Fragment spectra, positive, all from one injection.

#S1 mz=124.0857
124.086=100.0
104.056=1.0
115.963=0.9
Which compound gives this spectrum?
Composition C6H10N3+; not identified further. A better scan would help confirm this. It comes off at 534 s.

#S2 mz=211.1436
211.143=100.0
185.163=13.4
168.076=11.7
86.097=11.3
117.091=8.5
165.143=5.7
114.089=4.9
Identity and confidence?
Composition C11H19N2O2+; not identified further. A better scan would help confirm this. It comes off at 555 s.

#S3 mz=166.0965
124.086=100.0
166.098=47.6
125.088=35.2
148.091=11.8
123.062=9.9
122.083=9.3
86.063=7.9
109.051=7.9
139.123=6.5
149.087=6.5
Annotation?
C8H12N3O+; most likely C8H11N3O as [M+H]+. No structure assigned. A better scan would help confirm this. Estimated probability 0.90. It comes off at 588 s.
Peak formulas, by exact mass: 166.098 C8H12N3O+ (precursor); 124.086 C6H10N3+ (loss of C2H2O)

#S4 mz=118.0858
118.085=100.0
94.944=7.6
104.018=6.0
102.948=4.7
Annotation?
Best ion formula, uncertain: C5H12NO2+. A better scan would help confirm this. It comes off at 389 s.

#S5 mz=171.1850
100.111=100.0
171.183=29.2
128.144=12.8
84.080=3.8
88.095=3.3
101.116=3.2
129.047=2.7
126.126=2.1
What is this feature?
C10H23N2+; most likely C10H22N2 as [M+H]+. No structure assigned. Estimated probability 0.85. It comes off at 601 s.
Peak formulas, by exact mass: 128.144 C8H18N+ (loss of C2H5N); 100.111 C6H14N+ (loss of C4H9N)

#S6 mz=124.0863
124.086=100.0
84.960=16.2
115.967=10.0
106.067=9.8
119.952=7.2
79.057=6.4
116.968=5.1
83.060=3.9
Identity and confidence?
Composition C6H10N3+; not identified further. A better scan would help confirm this. It comes off at 391 s.

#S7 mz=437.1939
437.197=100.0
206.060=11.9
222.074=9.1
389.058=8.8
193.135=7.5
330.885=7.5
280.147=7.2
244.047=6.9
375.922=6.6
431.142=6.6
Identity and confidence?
Best ion formula, uncertain: C24H30NaO6+. Another ion of the same compound would help confirm this. It comes off at 244 s.

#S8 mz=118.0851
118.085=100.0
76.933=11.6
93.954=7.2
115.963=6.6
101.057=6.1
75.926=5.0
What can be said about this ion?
Best ion formula, uncertain: C5H12NO2+. A better scan would help confirm this. It comes off at 483 s.

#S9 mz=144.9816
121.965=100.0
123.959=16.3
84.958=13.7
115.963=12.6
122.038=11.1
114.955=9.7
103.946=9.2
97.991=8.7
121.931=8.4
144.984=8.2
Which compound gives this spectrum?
Best ion formula, uncertain: C5H2N2NaS+. A better scan would help confirm this. Some main peaks are unassigned, so the spectrum may be mixed. It comes off at 394 s.

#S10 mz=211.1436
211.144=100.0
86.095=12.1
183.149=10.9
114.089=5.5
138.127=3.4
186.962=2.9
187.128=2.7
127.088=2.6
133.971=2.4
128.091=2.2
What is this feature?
[M+H]+ of C11H18N2O2; a weak lead is Cyclo(proline-leucine), CC(C)CC1NC(=O)C2CCCN2C1=O or something close to it. It comes off at 264 s.

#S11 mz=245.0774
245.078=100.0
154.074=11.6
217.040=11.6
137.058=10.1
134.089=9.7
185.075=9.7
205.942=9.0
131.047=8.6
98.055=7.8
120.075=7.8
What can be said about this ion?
Composition C12H14NaO4+; not identified further. Another ion of the same compound would help confirm this. It comes off at 217 s.

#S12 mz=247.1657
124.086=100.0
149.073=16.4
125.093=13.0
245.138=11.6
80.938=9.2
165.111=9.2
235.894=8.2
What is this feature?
Composition C12H19N6+; not identified further. A better scan would help confirm this. Estimated probability 0.97. It comes off at 556 s.
Peak formulas, by exact mass: 124.086 C6H10N3+

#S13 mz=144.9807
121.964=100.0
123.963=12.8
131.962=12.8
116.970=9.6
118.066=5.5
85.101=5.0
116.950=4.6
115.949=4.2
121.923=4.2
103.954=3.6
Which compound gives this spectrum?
Best ion formula, uncertain: C2H7ClO3P+. A better scan would help confirm this. Some main peaks are unassigned, so the spectrum may be mixed. It comes off at 507 s.

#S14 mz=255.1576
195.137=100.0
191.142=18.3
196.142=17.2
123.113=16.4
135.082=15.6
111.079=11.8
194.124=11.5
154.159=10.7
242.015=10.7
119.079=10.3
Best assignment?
Best ion formula, uncertain: C14H23O4+. A better scan would help confirm this. Estimated probability 0.79. It comes off at 207 s.
Peak formulas, by exact mass: 195.137 C12H19O2+ (loss of C2H4O2); 191.142 C13H19O+ (loss of CH2O2 + H2O); 111.079 C7H11O+

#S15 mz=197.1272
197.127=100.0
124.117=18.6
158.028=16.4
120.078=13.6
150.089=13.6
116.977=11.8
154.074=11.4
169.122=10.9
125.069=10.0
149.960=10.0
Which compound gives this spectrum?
Best ion formula, uncertain: C10H17N2O2+. A better scan would help confirm this. It comes off at 376 s.

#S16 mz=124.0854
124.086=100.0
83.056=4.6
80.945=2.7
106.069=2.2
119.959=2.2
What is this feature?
Best ion formula, uncertain: C4H11N3Na+. A better scan would help confirm this. It comes off at 484 s.

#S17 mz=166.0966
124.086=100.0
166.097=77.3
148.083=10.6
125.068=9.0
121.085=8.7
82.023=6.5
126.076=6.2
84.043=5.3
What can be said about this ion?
C8H12N3O+; most likely C8H11N3O as [M+H]+. No structure assigned. A better scan would help confirm this. Estimated probability 0.91. It comes off at 558 s.
Peak formulas, by exact mass: 166.097 C8H12N3O+ (precursor); 124.086 C6H10N3+ (loss of C2H2O); 84.043 C4H6NO+ (loss of C4H6N2)
Chance of each structure for C8H11N3O [M+H]+: CC(=O)Nc1cnc(C)nc1C (in silico): 7%; N-(2,5-dimethylpyrimidin-4-yl)acetamide, CC(=O)Nc1nc(C)ncc1C (in silico): 6%; N-(4,6-dimethylpyrimidin-2-yl)acetamide, CC(=O)Nc1nc(C)cc(C)n1: 5%; 1-(4,6-dimethyl-1,3,5-triazin-2-yl)propan-2-one, CC(=O)Cc1nc(C)nc(C)n1: 5%; something else: 77%

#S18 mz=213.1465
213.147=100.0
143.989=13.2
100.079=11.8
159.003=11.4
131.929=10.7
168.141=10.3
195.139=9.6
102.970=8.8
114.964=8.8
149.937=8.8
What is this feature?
Best ion formula, uncertain: C10H22NaO3+. Another ion of the same compound would help confirm this. It comes off at 190 s.

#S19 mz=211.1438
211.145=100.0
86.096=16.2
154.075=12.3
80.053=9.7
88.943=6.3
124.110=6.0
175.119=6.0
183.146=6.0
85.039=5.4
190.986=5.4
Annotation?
Composition C11H19N2O2+; not identified further. A better scan would help confirm this. It comes off at 393 s.

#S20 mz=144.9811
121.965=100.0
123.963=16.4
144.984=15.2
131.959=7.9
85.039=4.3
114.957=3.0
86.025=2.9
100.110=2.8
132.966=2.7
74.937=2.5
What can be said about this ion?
Reads as inorganic or metal-containing ion. Estimated probability 0.80. It comes off at 570 s.

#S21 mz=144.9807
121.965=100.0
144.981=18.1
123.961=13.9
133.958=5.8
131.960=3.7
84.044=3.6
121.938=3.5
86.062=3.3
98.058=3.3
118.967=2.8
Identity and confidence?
Reads as inorganic or metal-containing ion. Estimated probability 0.80. It comes off at 540 s.

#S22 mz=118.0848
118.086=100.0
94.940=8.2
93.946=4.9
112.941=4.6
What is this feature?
Reads as inorganic or metal-containing ion. A better scan would help confirm this. Estimated probability 0.74. It comes off at 517 s.

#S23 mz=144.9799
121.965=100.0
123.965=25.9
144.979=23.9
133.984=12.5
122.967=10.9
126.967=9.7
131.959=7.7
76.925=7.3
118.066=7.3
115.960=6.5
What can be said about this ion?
Reads as inorganic or metal-containing ion. Estimated probability 0.80. It comes off at 465 s.

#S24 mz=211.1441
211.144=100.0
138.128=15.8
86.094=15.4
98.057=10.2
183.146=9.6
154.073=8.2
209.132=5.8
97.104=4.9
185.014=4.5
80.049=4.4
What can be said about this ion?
[M+H]+ of C11H18N2O2; a weak lead is Cyclo(proline-leucine), CC(C)CC1NC(=O)C2CCCN2C1=O or something close to it. It comes off at 239 s.

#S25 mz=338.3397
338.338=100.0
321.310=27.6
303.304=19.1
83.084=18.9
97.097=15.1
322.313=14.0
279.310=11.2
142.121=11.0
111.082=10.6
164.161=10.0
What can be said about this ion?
Best ion formula, uncertain: C22H44NO+. It comes off at 471 s.

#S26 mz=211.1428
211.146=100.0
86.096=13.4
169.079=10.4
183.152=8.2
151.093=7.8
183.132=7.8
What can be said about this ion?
Best ion formula, uncertain: C11H19N2O2+. A better scan would help confirm this. It comes off at 522 s.

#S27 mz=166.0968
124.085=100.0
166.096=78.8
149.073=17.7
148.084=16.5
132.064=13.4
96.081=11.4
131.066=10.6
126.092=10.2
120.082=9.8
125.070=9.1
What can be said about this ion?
C8H12N3O+; most likely C8H11N3O as [M+H]+. No structure assigned. A better scan would help confirm this. Estimated probability 0.81. It comes off at 526 s.
Peak formulas, by exact mass: 166.096 C8H12N3O+ (precursor); 125.070 C6H9N2O+ (loss of C2H3N); 124.085 C6H10N3+ (loss of C2H2O); 96.081 C6H10N+ (loss of C2H2N2O)

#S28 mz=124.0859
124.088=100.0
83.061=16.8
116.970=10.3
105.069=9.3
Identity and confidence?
Best ion formula, uncertain: C6H10N3+. A better scan would help confirm this. It comes off at 295 s.

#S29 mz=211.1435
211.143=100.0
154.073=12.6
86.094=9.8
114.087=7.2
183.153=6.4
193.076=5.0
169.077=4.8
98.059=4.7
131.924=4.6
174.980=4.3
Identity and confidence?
[M+H]+ of C11H18N2O2; a weak lead is Cyclo(proline-leucine), CC(C)CC1NC(=O)C2CCCN2C1=O or something close to it. It comes off at 204 s.

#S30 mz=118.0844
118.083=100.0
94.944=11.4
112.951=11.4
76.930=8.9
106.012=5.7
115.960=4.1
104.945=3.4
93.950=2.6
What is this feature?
Reads as inorganic or metal-containing ion. A better scan would help confirm this. Estimated probability 0.71. It comes off at 359 s.

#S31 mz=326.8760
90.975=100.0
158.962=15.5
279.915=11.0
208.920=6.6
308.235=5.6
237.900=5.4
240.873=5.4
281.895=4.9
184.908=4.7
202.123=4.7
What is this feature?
Likely salt cluster ion: C2H6O6Cl2Na4K+. A better scan would help confirm this. Estimated probability 0.92. It comes off at 594 s.

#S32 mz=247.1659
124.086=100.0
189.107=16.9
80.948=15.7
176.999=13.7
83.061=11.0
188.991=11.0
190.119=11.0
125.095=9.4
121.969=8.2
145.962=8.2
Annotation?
Composition C12H19N6+; not identified further. A better scan would help confirm this. Estimated probability 0.97. It comes off at 593 s.
Peak formulas, by exact mass: 124.086 C6H10N3+; 83.061 C4H7N2+

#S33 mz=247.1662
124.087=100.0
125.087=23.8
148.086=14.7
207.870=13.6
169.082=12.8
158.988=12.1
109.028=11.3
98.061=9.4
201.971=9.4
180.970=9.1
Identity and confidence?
Best ion formula, uncertain: C12H19N6+. A better scan would help confirm this. Estimated probability 0.86. It comes off at 515 s.
Peak formulas, by exact mass: 148.086 C8H10N3+ (loss of C4H9N3); 124.087 C6H10N3+

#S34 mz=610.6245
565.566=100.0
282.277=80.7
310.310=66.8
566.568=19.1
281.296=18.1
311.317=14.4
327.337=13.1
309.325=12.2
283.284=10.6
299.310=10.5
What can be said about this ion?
Best ion formula, uncertain: C38H80N3O2+. Another ion of the same compound would help confirm this. Estimated probability 0.81. It comes off at 575 s.
Peak formulas, by exact mass: 565.566 C36H73N2O2+ (loss of C2H7N); 327.337 C20H43N2O+; 310.310 C20H40NO+; 309.325 C20H41N2+; 282.277 C18H36NO+; 281.296 C18H37N2+

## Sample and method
Sample origin: Escherichia coli
MS platform: maXis 4G
This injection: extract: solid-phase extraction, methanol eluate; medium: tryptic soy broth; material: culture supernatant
Dataset: AMG Bloom Attack
